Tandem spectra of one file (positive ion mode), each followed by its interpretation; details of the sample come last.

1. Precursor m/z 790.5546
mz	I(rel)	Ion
184.0726	1.000	C5H15NO4P+
185.0762	0.133
186.0762	0.050
649.5135	0.131	C36H74O7P+ loss of C6H7NO3
Interpretation: Tentatively the lipid PS 36:1 (C42H80NO10P, [M+H]+). This spectrum alone may not be enough to confirm it. Elutes at 64.7 min.

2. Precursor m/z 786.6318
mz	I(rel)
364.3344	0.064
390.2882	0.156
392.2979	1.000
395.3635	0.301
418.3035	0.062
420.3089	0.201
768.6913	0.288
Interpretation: Ion formula probably C45H89NO7P+. Elutes at 64.6 min.

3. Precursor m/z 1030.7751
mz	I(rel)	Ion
91.0540	0.135	C7H7+
93.0697	0.107	C7H9+
95.0853	0.177	C7H11+
97.1010	0.063	C7H13+
105.0697	0.104	C8H9+
107.0853	0.061	C8H11+
109.1009	0.124	C8H13+
117.0695	0.104	C9H9+
119.0852	0.111	C9H11+
121.1009	0.059	C9H13+
123.1165	0.066	C9H15+
129.0695	0.052	C10H9+
131.0851	0.138	C10H11+
133.1008	0.067	C10H13+
143.0850	0.046	C11H11+
145.1008	0.089	C11H13+
159.1164	0.063	C12H15+
161.1320	0.045	C12H17+
173.1320	0.043	C13H17+
201.1631	0.048	C15H21+
267.2673	0.049	C18H35O+
282.2784	0.860	C18H36NO+
310.3096	0.395	C20H40NO+
341.3040	0.070	C21H41O3+
623.5011	0.472
651.5330	1.000
Interpretation: Ion formula probably C61H109NO9P+. This scan alone may not settle the call. Elutes at 64.3 min.
Structure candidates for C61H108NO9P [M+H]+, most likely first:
- CCC=CCC=CCC=CCCCCCCCCCC(=O)OCC(COP(=O)(O)OCCNC(=O)CCCCCCCCCCCCCCC)OC(=O)CCCCCCCCCC=CCC=CCC=CCC: 6%
- CCC=CCC=CCC=CCC=CCC=CCC=CCCCCCCCCCCCCCCCCC(=O)OCC(COP(=O)(O)OCCNC(=O)CCCCCCCCCCCCCCC)OC(=O)CCC: 3%
- CCC=CCC=CCC=CCCCCCCCCCC(=O)OC(COC(=O)CCCCCCC=CCC=CCC=CCCCCC)COP(=O)(O)OCCNC(=O)CCCCCCCCCCCCCCC: 3%
- something else: 88%

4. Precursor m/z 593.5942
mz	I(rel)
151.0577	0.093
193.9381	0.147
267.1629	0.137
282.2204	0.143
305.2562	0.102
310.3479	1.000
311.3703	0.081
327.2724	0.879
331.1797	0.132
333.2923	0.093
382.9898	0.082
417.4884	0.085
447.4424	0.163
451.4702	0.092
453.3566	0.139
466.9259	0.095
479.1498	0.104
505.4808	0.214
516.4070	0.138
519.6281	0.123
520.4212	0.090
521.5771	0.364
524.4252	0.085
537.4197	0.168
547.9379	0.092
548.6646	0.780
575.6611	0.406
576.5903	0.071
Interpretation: The ion is C38H77N2O2+. This scan alone may not settle the call. Elutes at 64.6 min.

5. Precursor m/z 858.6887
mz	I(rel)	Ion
184.0370	1.000	C4H11NO5P+
185.0761	0.170
208.0019	0.051
651.7600	0.042
652.6760	0.128	C46H86N+
674.5431	0.441
692.8507	0.050
772.4829	0.184
816.7285	0.125
842.4000	0.063
Interpretation: Tentatively the lipid PC 41:1 (C49H96NO8P, [M+H]+). This scan alone may not settle the call. Elutes at 63.9 min.

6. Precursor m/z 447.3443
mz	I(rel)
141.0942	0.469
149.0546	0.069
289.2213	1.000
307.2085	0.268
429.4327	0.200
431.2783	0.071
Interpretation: Ion formula probably C28H47O4+. This scan alone may not settle the call. Much of the strong signal is not assigned to this ion. Elutes at 64.5 min.

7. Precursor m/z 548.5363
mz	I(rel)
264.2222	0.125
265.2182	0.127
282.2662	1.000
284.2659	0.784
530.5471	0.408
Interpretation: The ion is C36H70NO2+. This scan alone may not settle the call. Much of the strong signal is not assigned to this ion. Elutes at 64.6 min.

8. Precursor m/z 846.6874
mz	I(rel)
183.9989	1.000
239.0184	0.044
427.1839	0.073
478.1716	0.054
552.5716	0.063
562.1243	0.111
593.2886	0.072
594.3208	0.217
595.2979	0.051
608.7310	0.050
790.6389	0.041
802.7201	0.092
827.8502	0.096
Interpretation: Ion formula probably C48H97NO8P+. This scan alone may not settle the call. Elutes at 64.7 min.

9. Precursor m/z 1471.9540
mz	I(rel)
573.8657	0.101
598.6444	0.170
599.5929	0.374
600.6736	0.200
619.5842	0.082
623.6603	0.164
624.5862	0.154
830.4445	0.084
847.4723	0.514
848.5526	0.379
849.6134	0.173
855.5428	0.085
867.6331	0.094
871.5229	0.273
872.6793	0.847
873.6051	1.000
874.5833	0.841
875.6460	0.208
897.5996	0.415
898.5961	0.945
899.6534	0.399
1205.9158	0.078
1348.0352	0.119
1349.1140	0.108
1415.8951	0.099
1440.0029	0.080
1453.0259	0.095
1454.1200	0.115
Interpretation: Ion formula probably C81H142NaO17P2+. This scan alone may not settle the call. Much of the strong signal is not assigned to this ion. Elutes at 64.2 min.

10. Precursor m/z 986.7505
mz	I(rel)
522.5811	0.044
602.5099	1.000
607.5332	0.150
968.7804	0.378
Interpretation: Ion formula probably C59H105NO8P+. This scan alone may not settle the call. Elutes at 63.9 min.

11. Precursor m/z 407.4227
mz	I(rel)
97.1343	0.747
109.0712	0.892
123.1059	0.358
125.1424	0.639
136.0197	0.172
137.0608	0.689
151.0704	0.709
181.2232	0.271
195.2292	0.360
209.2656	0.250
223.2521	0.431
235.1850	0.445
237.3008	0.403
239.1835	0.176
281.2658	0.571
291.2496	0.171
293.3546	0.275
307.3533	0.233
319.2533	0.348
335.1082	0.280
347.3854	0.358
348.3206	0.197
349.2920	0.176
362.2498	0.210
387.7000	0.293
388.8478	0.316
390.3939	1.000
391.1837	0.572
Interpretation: The ion is C28H55O+. This scan alone may not settle the call. Elutes at 64.0 min.

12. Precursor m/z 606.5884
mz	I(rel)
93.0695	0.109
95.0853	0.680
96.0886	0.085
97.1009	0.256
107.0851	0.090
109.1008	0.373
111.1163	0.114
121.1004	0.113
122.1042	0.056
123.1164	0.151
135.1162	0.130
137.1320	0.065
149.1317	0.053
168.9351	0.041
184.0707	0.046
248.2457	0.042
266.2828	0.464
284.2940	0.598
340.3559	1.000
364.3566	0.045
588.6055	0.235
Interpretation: By mass alone: 149.1317 C11H17+, 137.1320 C10H17+, 135.1162 C10H15+, 123.1164 C9H15+, 121.1004 C9H13+, 111.1163 C8H15+, 109.1008 C8H13+, 107.0851 C8H11+, 97.1009 C7H13+, 95.0853 C7H11+, 93.0695 C7H9+. Elutes at 64.7 min.

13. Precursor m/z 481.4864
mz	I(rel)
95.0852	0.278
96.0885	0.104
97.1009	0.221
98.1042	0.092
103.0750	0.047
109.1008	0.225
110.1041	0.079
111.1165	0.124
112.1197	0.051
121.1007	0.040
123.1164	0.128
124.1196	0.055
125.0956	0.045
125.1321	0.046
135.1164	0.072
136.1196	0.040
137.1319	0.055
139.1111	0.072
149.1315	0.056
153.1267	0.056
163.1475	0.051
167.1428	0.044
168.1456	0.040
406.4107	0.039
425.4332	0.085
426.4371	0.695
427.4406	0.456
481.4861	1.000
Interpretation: By mass alone: 167.1428 C11H19O+, 163.1475 C12H19+, 149.1315 C11H17+, 139.1111 C9H15O+, 137.1319 C10H17+, 135.1164 C10H15+, 125.1321 C9H17+, 125.0956 C8H13O+, 123.1164 C9H15+, 121.1007 C9H13+, 111.1165 C8H15+, 109.1008 C8H13+, 103.0750 C5H11O2+, 97.1009 C7H13+, 95.0852 C7H11+. Elutes at 63.9 min.

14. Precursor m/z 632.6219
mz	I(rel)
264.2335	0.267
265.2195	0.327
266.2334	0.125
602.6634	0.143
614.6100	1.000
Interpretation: Ion formula probably C42H80NO2+. The selected precursor is its M+2 isotope peak. Elutes at 63.9 min.

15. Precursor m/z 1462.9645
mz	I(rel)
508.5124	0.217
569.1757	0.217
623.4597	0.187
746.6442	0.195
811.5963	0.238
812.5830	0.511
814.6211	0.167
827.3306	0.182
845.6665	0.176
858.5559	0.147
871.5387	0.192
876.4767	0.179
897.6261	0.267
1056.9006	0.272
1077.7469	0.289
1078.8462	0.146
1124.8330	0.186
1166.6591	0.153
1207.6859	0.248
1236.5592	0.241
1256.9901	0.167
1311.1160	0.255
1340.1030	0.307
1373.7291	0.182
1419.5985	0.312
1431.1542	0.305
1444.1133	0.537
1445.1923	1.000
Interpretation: Ion formula probably C81H142NO17P2+. Much of the strong signal is not assigned to this ion. Elutes at 64.1 min.

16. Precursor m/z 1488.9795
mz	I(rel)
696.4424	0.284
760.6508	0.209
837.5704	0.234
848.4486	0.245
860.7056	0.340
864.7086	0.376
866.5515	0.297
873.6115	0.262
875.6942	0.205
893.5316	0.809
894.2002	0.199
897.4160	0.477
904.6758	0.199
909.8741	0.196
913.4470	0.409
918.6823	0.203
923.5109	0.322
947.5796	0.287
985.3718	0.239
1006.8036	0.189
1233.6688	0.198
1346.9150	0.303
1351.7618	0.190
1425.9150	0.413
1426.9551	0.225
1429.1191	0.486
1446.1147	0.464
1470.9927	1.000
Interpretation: Ion formula probably C83H144NO17P2+. Much of the strong signal is not assigned to this ion. Elutes at 64.1 min.

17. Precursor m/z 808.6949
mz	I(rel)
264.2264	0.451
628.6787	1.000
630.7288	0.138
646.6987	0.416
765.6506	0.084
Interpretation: The ion is C49H94NO7+. This scan alone may not settle the call. Elutes at 64.4 min.

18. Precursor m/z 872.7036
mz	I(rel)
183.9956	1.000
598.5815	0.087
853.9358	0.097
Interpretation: Ion formula probably C50H99NO8P+. This scan alone may not settle the call. Elutes at 64.7 min.

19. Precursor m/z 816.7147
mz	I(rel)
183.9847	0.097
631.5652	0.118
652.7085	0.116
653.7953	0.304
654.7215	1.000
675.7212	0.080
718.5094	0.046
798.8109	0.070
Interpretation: Ion formula probably C48H96NO8+. The selected precursor is its M+2 isotope peak. Elutes at 64.1 min.

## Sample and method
Source: Mus musculus
Instrument: LTQ Orbitrap Velos
Study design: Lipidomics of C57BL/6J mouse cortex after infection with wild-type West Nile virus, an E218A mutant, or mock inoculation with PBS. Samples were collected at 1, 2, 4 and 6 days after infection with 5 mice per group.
Extract: MPLEx chloroform/methanol, lipid phase
Strain: C57BL/6J
Treatment: West Nile virus E218A mutant
Time: 2 days
Material: brain cortex
Method: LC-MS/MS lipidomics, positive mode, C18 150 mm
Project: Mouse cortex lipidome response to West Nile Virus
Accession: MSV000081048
